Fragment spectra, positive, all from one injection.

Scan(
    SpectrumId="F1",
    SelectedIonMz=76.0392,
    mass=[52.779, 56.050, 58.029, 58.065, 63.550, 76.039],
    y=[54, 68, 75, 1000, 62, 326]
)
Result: Composition C2H6NO2+; not identified further. Some main peaks are unassigned, so the spectrum may be mixed. Observed at 1.5 min.

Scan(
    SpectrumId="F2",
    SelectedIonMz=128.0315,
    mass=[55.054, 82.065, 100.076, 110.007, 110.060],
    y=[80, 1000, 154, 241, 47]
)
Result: Composition C3H7NNaO3+; not identified further. This ion alone may not settle the call. Observed at 1.5 min.

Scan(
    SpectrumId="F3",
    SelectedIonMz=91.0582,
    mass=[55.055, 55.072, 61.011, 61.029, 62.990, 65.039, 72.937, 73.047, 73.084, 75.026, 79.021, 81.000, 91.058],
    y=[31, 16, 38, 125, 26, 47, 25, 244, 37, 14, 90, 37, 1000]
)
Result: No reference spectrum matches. Formula: undetermined. Mass differences fit H2O to 73.047. Observed at 1.6 min.

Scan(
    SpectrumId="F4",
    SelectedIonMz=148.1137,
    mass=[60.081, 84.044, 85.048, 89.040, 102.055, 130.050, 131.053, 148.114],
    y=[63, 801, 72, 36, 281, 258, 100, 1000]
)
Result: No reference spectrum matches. Formula: undetermined. Low-mass fragments fit 60.081 C3H10N+. Observed at 1.6 min.

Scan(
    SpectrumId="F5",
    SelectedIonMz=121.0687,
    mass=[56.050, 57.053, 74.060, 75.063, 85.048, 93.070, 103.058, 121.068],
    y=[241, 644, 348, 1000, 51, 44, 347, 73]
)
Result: Composition C4H10NO3+; not identified further. The selected precursor is its M+1 isotope peak. Observed at 1.6 min.

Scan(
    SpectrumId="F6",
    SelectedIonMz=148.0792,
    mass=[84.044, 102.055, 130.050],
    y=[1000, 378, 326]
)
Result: [M+H]+ of C5H10N2O3, probably Glutamine, NC(=O)CCC(N)C(=O)O. Class: Carboxylic acids and derivatives. The selected precursor is its M+1 isotope peak. Confidence 0.80. Observed at 1.6 min.

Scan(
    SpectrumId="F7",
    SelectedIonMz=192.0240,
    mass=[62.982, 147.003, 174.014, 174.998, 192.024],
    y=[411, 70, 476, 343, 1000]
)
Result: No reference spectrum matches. Formula: undetermined. Mass differences fit NH3 to 174.998, H2O to 174.014, CH3NO to 147.003, C5H7NO3 to 62.982. Observed at 1.6 min.

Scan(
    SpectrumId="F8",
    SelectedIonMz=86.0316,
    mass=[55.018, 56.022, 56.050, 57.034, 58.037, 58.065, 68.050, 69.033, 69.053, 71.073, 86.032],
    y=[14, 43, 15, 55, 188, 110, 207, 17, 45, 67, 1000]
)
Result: Composition C4H5O2+; not identified further. The selected precursor is its M+1 isotope peak. Observed at 1.6 min.

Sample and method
Source: Homo sapiens
Method: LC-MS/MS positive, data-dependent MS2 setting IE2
Material: serum
Study: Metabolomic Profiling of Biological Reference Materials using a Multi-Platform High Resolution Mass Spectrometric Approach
